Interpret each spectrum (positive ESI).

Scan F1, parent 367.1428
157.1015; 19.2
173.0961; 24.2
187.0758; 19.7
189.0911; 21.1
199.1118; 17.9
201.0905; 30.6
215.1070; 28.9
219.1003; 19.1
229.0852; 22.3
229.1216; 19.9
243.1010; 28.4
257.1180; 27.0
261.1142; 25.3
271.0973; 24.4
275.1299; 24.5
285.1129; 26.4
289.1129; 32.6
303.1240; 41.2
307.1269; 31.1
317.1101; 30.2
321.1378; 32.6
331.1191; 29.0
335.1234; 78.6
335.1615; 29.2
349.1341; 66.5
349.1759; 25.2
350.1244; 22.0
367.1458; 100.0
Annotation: Losses from the precursor: CH2O2 to 321.1378. By mass alone: 157.1015 C12H13+. Formula: undetermined. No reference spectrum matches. RT = 192 s

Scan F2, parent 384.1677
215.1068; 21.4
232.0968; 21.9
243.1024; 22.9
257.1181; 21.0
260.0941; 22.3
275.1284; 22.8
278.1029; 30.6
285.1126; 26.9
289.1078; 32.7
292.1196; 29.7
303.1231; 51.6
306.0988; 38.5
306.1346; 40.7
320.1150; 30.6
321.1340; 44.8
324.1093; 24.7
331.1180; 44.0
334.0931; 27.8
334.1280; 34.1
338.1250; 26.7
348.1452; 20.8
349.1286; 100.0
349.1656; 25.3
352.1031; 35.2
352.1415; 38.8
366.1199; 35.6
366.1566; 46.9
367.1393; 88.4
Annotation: Reads as metal adduct ion. (p = 0.62). RT = 192 s

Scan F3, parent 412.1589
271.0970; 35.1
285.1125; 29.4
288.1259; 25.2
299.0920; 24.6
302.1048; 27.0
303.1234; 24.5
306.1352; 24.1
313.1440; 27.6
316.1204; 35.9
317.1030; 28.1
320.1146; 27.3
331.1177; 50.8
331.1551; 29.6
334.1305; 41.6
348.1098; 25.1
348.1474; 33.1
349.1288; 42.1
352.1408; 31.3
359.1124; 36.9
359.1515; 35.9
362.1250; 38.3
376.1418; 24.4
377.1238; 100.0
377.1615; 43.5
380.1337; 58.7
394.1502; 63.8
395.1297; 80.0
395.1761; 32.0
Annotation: Tentative composition C19H26NO9+. (p = 0.76). RT = 192 s.
Peak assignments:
- 394.1502: C19H24NO8+ loss of H2O
- 380.1337: C18H22NO8+ loss of CH4O
- 377.1238: C19H21O8+ loss of H2O + NH3
- 362.1250: C18H20NO7+ loss of CH6O2
- 359.1124: C19H19O7+ loss of 2 H2O + NH3
- 352.1408: C17H22NO7+ loss of C2H4O2
- 349.1288: C18H21O7+ loss of CH5NO2
- 331.1177: C18H19O6+ loss of CH7NO3
- 320.1146: C16H18NO6+ loss of C3H8O3
- 317.1030: C17H17O6+ loss of C2H9NO3
- 306.1352: C16H20NO5+ loss of C3H6O4
- 303.1234: C17H19O5+ loss of C2H7NO4
- 299.0920: C17H15O5+ loss of C2H11NO4
- 285.1125: C17H17O4+ loss of C2H9NO5
- 271.0970: C16H15O4+ loss of C3H11NO5

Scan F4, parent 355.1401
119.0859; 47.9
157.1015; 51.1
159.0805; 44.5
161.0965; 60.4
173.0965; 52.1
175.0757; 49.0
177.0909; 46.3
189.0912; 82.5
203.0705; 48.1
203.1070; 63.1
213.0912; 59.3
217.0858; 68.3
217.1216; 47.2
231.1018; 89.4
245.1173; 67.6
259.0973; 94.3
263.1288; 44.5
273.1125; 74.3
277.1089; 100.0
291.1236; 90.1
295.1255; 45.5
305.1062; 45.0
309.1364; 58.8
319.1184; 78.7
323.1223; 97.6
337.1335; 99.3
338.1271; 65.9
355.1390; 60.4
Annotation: Likely formula C17H22O8 ([M+H]+, ion C17H23O8+). (p = 0.95). RT = 192 s.
Peak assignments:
- 355.1390: C17H23O8+ (precursor)
- 319.1184: C17H19O6+ loss of 2 H2O
- 291.1236: C16H19O5+ loss of CH2O2 + H2O
- 273.1125: C16H17O4+ loss of CH6O4
- 263.1288: C15H19O4+ loss of C2H4O4
- 259.0973: C15H15O4+ loss of C2H8O4
- 245.1173: C15H17O3+ loss of C2H6O5
- 231.1018: C14H15O3+ loss of C3H8O5
- 217.1216: C14H17O2+ loss of C3H6O6
- 217.0858: C13H13O3+ loss of C4H10O5
- 213.0912: C14H13O2+ loss of C3H10O6
- 203.1070: C13H15O2+ loss of C4H8O6
- 203.0705: C12H11O3+ loss of C5H12O5
- 189.0912: C12H13O2+ loss of C5H10O6
- 177.0909: C11H13O2+ loss of C6H10O6
- 175.0757: C11H11O2+ loss of C6H12O6
- 173.0965: C12H13O+ loss of C5H10O7
- 161.0965: C11H13O+ loss of C6H10O7
- 159.0805: C11H11O+ loss of C6H12O7
- 157.1015: C12H13+ loss of C5H10O8
- 119.0859: C9H11+

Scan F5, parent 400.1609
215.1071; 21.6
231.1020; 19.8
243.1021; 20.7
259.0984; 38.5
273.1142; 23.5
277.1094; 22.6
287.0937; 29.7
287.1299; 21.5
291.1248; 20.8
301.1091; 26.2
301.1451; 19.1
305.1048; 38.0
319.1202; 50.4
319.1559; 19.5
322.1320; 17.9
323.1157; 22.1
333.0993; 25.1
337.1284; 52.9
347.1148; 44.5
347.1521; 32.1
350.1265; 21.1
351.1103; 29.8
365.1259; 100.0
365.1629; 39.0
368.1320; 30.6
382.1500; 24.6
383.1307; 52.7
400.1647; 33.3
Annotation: Tentative composition C18H26NO9+. A better scan would help confirm this. RT = 194 s

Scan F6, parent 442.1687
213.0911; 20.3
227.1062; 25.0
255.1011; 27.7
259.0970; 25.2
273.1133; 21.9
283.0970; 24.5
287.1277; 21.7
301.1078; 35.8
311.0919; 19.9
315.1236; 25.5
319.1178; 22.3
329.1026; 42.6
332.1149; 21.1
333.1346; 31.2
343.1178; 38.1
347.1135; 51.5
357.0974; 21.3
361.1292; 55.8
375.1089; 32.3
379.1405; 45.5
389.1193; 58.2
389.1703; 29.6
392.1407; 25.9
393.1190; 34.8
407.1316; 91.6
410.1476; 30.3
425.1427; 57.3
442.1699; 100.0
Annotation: Composition C20H28NO10+; not identified further. (p = 0.98). RT = 194 s.
Peak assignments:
- 442.1699: C20H28NO10+ (precursor)
- 425.1427: C20H25O10+ loss of NH3
- 393.1190: C19H21O9+ loss of CH7NO
- 379.1405: C19H23O8+ loss of CH5NO2
- 375.1089: C19H19O8+ loss of CH9NO2
- 361.1292: C19H21O7+ loss of CH7NO3
- 357.0974: C19H17O7+ loss of CH11NO3
- 347.1135: C18H19O7+ loss of C2H9NO3
- 343.1178: C19H19O6+ loss of CH9NO4
- 333.1346: C18H21O6+ loss of C2H7NO4
- 329.1026: C18H17O6+ loss of C2H11NO4
- 319.1178: C17H19O6+ loss of C3H9NO4
- 315.1236: C18H19O5+ loss of C2H9NO5
- 311.0919: C18H15O5+ loss of C2H13NO5
- 301.1078: C17H17O5+ loss of C3H11NO5
- 287.1277: C17H19O4+ loss of C3H9NO6
- 283.0970: C17H15O4+ loss of C3H13NO6
- 273.1133: C16H17O4+ loss of C4H11NO6
- 259.0970: C15H15O4+ loss of C5H13NO6
- 227.1062: C15H15O2+
- 213.0911: C14H13O2+

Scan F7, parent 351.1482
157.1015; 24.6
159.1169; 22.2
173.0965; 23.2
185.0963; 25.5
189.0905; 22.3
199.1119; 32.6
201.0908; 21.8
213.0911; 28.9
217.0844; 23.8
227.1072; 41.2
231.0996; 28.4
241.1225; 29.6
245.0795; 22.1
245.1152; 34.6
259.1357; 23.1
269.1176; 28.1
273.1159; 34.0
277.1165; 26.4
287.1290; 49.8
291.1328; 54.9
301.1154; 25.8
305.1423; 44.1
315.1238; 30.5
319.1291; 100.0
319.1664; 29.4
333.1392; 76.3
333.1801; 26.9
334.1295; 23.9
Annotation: Likely calcium adduct ion: CaC12H29N3O4S+. (p = 0.58). RT = 196 s

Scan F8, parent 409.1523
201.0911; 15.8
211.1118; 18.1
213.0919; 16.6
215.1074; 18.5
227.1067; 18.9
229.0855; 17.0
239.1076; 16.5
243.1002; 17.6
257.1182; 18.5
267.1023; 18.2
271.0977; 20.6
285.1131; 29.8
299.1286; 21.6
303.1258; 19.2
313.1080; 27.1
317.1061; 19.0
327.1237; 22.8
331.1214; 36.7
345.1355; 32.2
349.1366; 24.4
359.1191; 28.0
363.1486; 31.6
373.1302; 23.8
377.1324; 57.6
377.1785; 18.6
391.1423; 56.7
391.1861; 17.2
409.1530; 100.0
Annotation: Likely calcium adduct ion: CaC14H31N3O6S+. (p = 0.69). RT = 197 s

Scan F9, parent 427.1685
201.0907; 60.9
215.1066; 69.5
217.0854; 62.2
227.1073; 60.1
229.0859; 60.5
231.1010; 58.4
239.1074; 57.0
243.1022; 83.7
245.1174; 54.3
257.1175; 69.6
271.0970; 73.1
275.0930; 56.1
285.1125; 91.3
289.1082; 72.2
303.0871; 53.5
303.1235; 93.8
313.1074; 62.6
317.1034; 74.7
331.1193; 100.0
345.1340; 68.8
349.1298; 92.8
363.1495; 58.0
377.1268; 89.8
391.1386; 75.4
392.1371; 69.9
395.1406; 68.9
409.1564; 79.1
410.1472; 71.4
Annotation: Reads as metal adduct ion. (p = 0.62). RT = 197 s

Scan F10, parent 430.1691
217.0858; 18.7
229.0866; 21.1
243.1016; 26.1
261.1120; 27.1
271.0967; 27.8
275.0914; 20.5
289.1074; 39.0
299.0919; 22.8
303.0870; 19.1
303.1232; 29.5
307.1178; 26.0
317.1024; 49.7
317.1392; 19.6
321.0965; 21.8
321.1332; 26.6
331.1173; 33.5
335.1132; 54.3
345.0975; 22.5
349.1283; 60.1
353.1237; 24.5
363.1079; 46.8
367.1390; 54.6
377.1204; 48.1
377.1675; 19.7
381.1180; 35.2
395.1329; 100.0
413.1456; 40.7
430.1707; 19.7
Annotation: Reads as metal adduct ion. (p = 0.60). RT = 197 s

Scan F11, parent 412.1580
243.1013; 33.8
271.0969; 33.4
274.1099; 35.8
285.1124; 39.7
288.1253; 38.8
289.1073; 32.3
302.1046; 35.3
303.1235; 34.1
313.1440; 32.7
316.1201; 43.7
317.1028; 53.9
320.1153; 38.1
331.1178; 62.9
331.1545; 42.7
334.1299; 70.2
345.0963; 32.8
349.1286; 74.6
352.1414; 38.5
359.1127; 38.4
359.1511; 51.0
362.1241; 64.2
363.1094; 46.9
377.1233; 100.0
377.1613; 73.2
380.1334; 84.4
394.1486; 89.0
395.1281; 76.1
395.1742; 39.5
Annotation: Tentative composition C19H26NO9+. (p = 0.76). RT = 199 s.
Peak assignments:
- 394.1486: C19H24NO8+ loss of H2O
- 380.1334: C18H22NO8+ loss of CH4O
- 377.1233: C19H21O8+ loss of H2O + NH3
- 363.1094: C18H19O8+ loss of CH7NO
- 362.1241: C18H20NO7+ loss of CH6O2
- 359.1127: C19H19O7+ loss of 2 H2O + NH3
- 349.1286: C18H21O7+ loss of CH5NO2
- 345.0963: C18H17O7+ loss of CH9NO2
- 334.1299: C17H20NO6+ loss of C2H6O3
- 331.1178: C18H19O6+ loss of CH7NO3
- 317.1028: C17H17O6+ loss of C2H9NO3
- 303.1235: C17H19O5+ loss of C2H7NO4
- 289.1073: C16H17O5+ loss of C3H9NO4
- 285.1124: C17H17O4+ loss of C2H9NO5
- 271.0969: C16H15O4+ loss of C3H11NO5
- 243.1013: C15H15O3+ loss of C4H11NO6

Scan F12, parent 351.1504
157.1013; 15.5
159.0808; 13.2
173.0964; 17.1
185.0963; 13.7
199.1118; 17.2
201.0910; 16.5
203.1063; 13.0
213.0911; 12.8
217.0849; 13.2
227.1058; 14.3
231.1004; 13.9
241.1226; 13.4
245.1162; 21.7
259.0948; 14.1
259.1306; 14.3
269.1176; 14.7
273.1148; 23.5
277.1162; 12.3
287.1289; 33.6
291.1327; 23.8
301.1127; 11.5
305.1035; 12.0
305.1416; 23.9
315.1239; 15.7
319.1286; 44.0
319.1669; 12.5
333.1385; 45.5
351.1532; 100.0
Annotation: Likely calcium adduct ion: CaC12H29N3O4S+. (p = 0.58). RT = 199 s

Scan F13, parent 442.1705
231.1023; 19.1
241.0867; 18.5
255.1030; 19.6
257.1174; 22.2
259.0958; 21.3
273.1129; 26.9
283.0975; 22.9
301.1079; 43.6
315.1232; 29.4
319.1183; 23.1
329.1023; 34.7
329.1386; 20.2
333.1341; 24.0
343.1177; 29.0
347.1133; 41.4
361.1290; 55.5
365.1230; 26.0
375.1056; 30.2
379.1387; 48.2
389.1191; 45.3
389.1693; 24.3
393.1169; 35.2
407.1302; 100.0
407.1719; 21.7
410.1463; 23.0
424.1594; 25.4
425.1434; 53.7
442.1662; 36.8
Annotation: Composition C20H28NO10+; not identified further. (p = 0.99). RT = 200 s.
Peak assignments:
- 442.1662: C20H28NO10+ (precursor)
- 425.1434: C20H25O10+ loss of NH3
- 424.1594: C20H26NO9+ loss of H2O
- 410.1463: C19H24NO9+ loss of CH4O
- 393.1169: C19H21O9+ loss of CH7NO
- 389.1693: C17H27NO9+•
- 379.1387: C19H23O8+ loss of CH5NO2
- 365.1230: C18H21O8+ loss of C2H7NO2
- 361.1290: C19H21O7+ loss of CH7NO3
- 347.1133: C18H19O7+ loss of C2H9NO3
- 343.1177: C19H19O6+ loss of CH9NO4
- 333.1341: C18H21O6+ loss of C2H7NO4
- 329.1386: C19H21O5+ loss of CH7NO5
- 329.1023: C18H17O6+ loss of C2H11NO4
- 319.1183: C17H19O6+ loss of C3H9NO4
- 315.1232: C18H19O5+ loss of C2H9NO5
- 301.1079: C17H17O5+ loss of C3H11NO5
- 283.0975: C17H15O4+ loss of C3H13NO6
- 273.1129: C16H17O4+ loss of C4H11NO6
- 259.0958: C15H15O4+ loss of C5H13NO6
- 257.1174: C16H17O3+ loss of C4H11NO7
- 241.0867: C15H13O3+
- 231.1023: C14H15O3+

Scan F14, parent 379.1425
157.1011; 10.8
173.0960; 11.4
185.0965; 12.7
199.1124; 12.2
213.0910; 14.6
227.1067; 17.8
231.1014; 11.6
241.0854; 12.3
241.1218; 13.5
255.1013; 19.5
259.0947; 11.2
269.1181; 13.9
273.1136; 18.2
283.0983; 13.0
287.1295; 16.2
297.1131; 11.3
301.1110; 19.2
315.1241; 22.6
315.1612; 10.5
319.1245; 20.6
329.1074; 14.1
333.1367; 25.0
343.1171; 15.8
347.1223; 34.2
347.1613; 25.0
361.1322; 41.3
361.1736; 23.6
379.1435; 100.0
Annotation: Tentative composition C19H24ClN2O4+. A better scan would help confirm this. (p = 0.76). RT = 200 s.
Peak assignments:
- 379.1435: C19H24ClN2O4+ (precursor)
- 361.1322: C19H22ClN2O3+ loss of H2O
- 333.1367: C18H22ClN2O2+ loss of CH2O2
- 315.1241: C15H22ClNO4+•
- 301.1110: C17H18ClN2O+ loss of C2H6O3
- 297.1131: C15H20ClNO3+•
- 283.0983: C14H18ClNO3+•
- 273.1136: C16H17O4+ loss of C3H7ClN2
- 269.1181: C17H17O3+ loss of C2H7ClN2O
- 255.1013: C16H15O3+ loss of C3H9ClN2O
- 241.1218: C16H17O2+ loss of C3H7ClN2O2
- 241.0854: C15H13O3+ loss of C4H11ClN2O
- 231.1014: C14H15O3+ loss of C5H9ClN2O
- 227.1067: C15H15O2+ loss of C4H9ClN2O2
- 213.0910: C14H13O2+ loss of C5H11ClN2O2
- 199.1124: C14H15O+ loss of C5H9ClN2O3
- 185.0965: C13H13O+ loss of C6H11ClN2O3
- 173.0960: C12H13O+
- 157.1011: C12H13+

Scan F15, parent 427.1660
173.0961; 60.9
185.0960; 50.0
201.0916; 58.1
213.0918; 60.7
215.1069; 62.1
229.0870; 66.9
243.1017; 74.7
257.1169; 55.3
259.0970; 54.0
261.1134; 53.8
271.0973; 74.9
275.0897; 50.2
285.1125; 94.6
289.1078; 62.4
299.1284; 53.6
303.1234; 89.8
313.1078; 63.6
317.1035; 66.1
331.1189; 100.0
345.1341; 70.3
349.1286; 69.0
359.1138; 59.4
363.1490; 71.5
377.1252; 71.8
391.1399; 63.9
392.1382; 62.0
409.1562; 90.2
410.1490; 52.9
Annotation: Reads as metal adduct ion. (p = 0.62). RT = 201 s

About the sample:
Source given for the study: environmental samples
Instrument: Q Exactive
Method: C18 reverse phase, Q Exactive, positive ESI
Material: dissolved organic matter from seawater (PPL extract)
Extract: solid phase extraction (PPL), methanol
Setting: Station M
Project: Lab ETNP 2017 and 2018
